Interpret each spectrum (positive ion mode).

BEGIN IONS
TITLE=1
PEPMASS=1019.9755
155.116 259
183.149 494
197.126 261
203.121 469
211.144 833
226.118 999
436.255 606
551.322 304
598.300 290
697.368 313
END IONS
Not annotated. tR 305 s.

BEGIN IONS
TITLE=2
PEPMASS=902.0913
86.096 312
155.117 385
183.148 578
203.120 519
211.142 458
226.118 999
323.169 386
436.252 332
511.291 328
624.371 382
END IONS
By mass alone: 86.096 C5H12N+. tR 306 s.

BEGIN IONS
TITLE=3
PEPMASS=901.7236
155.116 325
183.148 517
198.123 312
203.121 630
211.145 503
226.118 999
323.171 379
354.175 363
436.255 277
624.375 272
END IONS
Unassigned. tR 309 s.

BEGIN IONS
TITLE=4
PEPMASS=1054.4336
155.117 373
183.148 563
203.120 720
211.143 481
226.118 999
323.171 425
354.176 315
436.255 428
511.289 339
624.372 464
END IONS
No confident match or formula. tR 310 s.

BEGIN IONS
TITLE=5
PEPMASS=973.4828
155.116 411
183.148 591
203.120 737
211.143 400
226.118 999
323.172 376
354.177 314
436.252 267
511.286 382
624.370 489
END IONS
No confident match or formula. tR 310 s.

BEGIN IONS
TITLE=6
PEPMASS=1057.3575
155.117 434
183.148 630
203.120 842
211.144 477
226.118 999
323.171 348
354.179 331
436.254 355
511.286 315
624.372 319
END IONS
No confident match or formula. tR 311 s.

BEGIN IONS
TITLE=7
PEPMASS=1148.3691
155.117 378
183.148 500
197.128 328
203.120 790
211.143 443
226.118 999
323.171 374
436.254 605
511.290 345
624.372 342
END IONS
No annotation. tR 312 s.

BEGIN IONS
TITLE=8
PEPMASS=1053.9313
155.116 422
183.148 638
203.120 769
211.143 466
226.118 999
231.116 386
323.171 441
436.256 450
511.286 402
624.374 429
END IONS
No annotation. tR 315 s.

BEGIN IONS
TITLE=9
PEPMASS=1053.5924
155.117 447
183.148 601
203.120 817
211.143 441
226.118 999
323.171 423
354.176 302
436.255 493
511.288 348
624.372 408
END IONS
By mass alone: 155.117 C8H15N2O+. tR 315 s.

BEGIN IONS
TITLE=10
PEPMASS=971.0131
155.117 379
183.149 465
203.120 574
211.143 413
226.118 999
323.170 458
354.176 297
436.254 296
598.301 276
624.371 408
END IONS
Unknown. tR 316 s.

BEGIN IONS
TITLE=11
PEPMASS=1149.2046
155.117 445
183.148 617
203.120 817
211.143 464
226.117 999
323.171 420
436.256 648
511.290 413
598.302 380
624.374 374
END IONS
Unknown. tR 317 s.

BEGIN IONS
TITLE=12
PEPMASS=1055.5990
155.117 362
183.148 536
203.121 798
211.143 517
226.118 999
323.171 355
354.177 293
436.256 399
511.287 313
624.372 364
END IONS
Unassigned. tR 318 s.

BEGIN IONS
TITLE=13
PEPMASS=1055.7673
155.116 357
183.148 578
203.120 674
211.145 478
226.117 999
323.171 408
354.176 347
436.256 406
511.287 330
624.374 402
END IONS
Not annotated. tR 320 s.

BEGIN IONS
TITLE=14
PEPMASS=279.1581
121.034 49
149.022 999 C8H5O3+ (C8H18O lost)
150.026 86
257.141 208
275.152 279
END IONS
C16H23O4+; most likely C16H22O4 as [M+H]+. No structure assigned. Likely class: Benzene and substituted derivatives. Estimated probability 0.86. tR 416 s.
Structure candidates for C16H22O4 [M+H]+, most likely first: Dibutyl phthalate, CCCCOC(=O)c1ccccc1C(=O)OCCCC: 29% | Diisobutyl phthalate, CC(C)COC(=O)c1ccccc1C(=O)OCC(C)C: 5% | Octyl hydrogen phthalate, CCCCCCCCOC(=O)c1ccccc1C(=O)O: 4% | something else: 62%

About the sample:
Organism: Homo sapiens
Mass spectrometer: maXis
Study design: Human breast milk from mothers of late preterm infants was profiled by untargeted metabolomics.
Preparation in this study: Milk extracted with ethanol; C18 reversed-phase UPLC on a Bruker maXis Impact, positive mode LC-MS/MS.
This injection: clinical group: healthy; material: breast milk; method: C18 RP-UPLC, positive mode, Bruker maXis Impact; extract: ethanol
MassIVE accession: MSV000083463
